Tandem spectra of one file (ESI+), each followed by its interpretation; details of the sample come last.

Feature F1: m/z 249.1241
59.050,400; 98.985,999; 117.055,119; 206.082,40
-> Low-mass fragments fit 117.055 C5H9O3+, 59.050 C3H7O+. RT = 529 s

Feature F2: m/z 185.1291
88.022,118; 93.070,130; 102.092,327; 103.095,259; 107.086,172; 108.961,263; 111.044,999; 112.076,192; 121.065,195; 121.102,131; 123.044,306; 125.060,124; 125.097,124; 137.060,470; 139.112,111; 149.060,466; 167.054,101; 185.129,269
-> Ion formula probably C9H17N2O2+. Confidence 0.89. RT = 528 s.
Fragment ions: 93.070 = C7H9+ (loss of C2H8N2O2); 102.092 = C5H12NO+ (loss of C4H5NO); 107.086 = C8H11+ (loss of CH6N2O2); 111.044 = C6H7O2+ (loss of C3H10N2); 112.076 = C6H10NO+ (loss of C3H7NO); 121.065 = C8H9O+ (loss of CH8N2O); 125.060 = C7H9O2+ (loss of C2H8N2); 125.097 = C8H13O+ (loss of CH4N2O); 185.129 = precursor

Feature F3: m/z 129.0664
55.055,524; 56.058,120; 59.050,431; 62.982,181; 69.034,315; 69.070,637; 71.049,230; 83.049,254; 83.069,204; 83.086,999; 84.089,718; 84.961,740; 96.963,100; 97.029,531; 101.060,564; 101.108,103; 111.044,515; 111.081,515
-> Composition C5H9N2O2+; not identified further. RT = 514 s

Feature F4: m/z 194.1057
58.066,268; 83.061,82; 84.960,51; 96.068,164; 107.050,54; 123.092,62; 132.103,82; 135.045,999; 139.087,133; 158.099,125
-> Low-mass fragments fit 139.087 C7H11N2O+, 123.092 C7H11N2+, 83.061 C4H7N2+, 58.066 C3H8N+. RT = 528 s

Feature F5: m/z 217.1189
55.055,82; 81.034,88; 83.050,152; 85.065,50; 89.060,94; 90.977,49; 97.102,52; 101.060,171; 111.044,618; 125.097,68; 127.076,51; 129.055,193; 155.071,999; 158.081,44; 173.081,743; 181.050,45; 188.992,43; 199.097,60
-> Low-mass fragments fit 173.081 C8H13O4+, 155.071 C8H11O3+, 129.055 C6H9O3+, 127.076 C7H11O2+, 125.097 C8H13O+, 111.044 C6H7O2+, 101.060 C5H9O2+, 97.102 C7H13+, 89.060 C4H9O2+, 85.065 C5H9O+, 83.050 C5H7O+, 81.034 C5H5O+, 55.055 C4H7+. RT = 527 s

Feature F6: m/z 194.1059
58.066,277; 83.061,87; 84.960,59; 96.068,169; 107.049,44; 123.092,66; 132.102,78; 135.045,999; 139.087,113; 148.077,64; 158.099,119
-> Low-mass fragments fit 139.087 C7H11N2O+, 123.092 C7H11N2+, 83.061 C4H7N2+, 58.066 C3H8N+. RT = 521 s

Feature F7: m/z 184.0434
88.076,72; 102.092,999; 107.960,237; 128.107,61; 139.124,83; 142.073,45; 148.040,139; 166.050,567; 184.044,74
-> No annotation. RT = 517 s

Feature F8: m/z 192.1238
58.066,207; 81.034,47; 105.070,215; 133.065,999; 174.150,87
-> Ion formula probably C8H18NO4+. This spectrum alone may not be enough to confirm it. RT = 516 s

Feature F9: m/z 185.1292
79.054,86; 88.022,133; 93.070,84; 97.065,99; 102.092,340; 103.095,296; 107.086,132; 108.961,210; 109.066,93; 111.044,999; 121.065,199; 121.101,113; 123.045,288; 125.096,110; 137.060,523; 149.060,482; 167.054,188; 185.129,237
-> Ion formula probably C9H17N2O2+. RT = 525 s

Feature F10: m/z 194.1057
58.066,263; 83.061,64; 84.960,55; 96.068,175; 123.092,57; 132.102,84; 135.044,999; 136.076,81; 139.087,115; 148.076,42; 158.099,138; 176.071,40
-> Low-mass fragments fit 139.087 C7H11N2O+, 136.076 C8H10NO+, 123.092 C7H11N2+, 83.061 C4H7N2+, 58.066 C3H8N+. RT = 525 s

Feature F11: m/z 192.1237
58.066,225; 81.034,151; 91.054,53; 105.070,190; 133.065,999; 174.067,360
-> Ion formula probably C8H18NO4+. This spectrum alone may not be enough to confirm it. RT = 520 s

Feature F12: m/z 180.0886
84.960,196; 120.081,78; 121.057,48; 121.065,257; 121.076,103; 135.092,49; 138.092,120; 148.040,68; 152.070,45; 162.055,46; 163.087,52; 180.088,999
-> Ion formula probably C7H10N5O+. This spectrum alone may not be enough to confirm it. RT = 514 s

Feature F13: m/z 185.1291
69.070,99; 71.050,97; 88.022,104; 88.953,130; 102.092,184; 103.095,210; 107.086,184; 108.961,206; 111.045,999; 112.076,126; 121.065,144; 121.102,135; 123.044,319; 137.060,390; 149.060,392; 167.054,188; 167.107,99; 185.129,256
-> Ion formula probably C9H17N2O2+. RT = 517 s

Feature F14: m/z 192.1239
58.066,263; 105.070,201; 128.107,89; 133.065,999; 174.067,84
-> Ion formula probably C8H18NO4+. This spectrum alone may not be enough to confirm it. RT = 526 s

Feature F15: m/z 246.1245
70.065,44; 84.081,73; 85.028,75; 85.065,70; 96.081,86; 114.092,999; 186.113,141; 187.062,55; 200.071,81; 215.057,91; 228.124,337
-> Low-mass fragments fit 114.092 C6H12NO+, 96.081 C6H10N+, 85.065 C5H9O+, 85.028 C4H5O2+, 84.081 C5H10N+. RT = 519 s

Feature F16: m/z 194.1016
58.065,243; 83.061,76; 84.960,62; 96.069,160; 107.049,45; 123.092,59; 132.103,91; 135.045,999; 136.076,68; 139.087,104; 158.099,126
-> Low-mass fragments fit 132.103 C6H14NO2+, 83.061 C4H7N2+, 58.065 C3H8N+. RT = 526 s

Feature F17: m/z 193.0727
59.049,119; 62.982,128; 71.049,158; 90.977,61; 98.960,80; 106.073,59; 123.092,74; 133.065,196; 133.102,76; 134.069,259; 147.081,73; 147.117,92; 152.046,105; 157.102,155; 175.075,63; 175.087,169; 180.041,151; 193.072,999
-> Ion formula probably C8H9N4O2+. A better scan would help confirm this. RT = 518 s

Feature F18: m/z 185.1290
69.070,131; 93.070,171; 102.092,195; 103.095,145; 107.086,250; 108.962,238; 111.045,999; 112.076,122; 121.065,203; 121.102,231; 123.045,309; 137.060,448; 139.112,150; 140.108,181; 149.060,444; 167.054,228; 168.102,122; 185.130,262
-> Ion formula probably C9H17N2O2+. Confidence 0.89. RT = 513 s.
Fragment ions: 69.070 = C5H9+ (loss of C4H8N2O2); 93.070 = C7H9+ (loss of C2H8N2O2); 102.092 = C5H12NO+ (loss of C4H5NO); 107.086 = C8H11+ (loss of CH6N2O2); 111.045 = C6H7O2+ (loss of C3H10N2); 112.076 = C6H10NO+ (loss of C3H7NO); 121.065 = C8H9O+ (loss of CH8N2O); 140.108 = C8H14NO+ (loss of CH3NO); 168.102 = C9H14NO2+ (loss of NH3); 185.130 = precursor

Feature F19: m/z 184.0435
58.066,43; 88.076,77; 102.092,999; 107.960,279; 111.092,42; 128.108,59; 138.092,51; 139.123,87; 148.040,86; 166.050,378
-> Not annotated. RT = 529 s

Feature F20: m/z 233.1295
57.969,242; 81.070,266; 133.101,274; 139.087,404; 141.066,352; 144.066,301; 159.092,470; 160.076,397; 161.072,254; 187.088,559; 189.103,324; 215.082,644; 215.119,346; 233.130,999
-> Ion formula probably C13H17N2O2+. A better scan would help confirm this. Confidence 0.81. RT = 521 s.
Fragment ions: 81.070 = C6H9+ (loss of C7H8N2O2); 133.101 = C10H13+ (loss of C3H4N2O2); 139.087 = C7H11N2O+ (loss of C6H6O); 141.066 = C6H9N2O2+ (loss of C7H8); 159.092 = C10H11N2+ (loss of C3H6O2); 160.076 = C10H10NO+ (loss of C3H7NO); 161.072 = C9H9N2O+ (loss of C4H8O); 187.088 = C11H11N2O+ (loss of C2H6O); 189.103 = C11H13N2O+ (loss of C2H4O); 215.119 = C13H15N2O+ (loss of H2O); 233.130 = precursor

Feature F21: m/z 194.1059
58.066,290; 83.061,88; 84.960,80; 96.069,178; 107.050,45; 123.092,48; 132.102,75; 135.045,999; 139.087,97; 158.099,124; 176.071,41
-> Low-mass fragments fit 139.087 C7H11N2O+, 83.061 C4H7N2+, 58.066 C3H8N+. RT = 517 s

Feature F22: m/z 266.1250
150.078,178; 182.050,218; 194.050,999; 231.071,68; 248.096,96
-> Ion formula probably C11H16N5O3+. A better scan would help confirm this. Some main peaks are unassigned, so the spectrum may be mixed. RT = 520 s

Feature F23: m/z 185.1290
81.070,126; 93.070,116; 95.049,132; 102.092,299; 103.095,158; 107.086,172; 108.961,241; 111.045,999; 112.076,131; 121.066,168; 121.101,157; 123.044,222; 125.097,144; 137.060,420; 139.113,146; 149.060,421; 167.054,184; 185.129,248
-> Ion formula probably C9H17N2O2+. Confidence 0.89. RT = 520 s.
Fragment ions: 81.070 = C6H9+ (loss of C3H8N2O2); 93.070 = C7H9+ (loss of C2H8N2O2); 95.049 = C6H7O+ (loss of C3H10N2O); 102.092 = C5H12NO+ (loss of C4H5NO); 107.086 = C8H11+ (loss of CH6N2O2); 111.045 = C6H7O2+ (loss of C3H10N2); 112.076 = C6H10NO+ (loss of C3H7NO); 121.066 = C8H9O+ (loss of CH8N2O); 125.097 = C8H13O+ (loss of CH4N2O); 185.129 = precursor

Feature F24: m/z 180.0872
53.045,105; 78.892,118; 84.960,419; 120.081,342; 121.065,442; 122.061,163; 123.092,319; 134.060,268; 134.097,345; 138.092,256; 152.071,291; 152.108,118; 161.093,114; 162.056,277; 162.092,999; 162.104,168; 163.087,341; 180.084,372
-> No annotation. RT = 523 s

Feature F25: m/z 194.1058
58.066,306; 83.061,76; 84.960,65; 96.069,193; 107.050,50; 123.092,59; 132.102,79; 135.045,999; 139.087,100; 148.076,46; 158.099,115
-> Low-mass fragments fit 139.087 C7H11N2O+, 123.092 C7H11N2+, 83.061 C4H7N2+, 58.066 C3H8N+. RT = 514 s

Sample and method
Acquired on: Q Exactive
Preparation in this study: Wastewater effluent samples, LC-HRMS/MS on Q Exactive, positive ionisation mode.
Material: wastewater effluent
Method: positive mode LC-MS/MS Q Exactive
Dataset: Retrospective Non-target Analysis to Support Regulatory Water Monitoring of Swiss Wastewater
Keywords: wastewater, wastewater effluent
Accession: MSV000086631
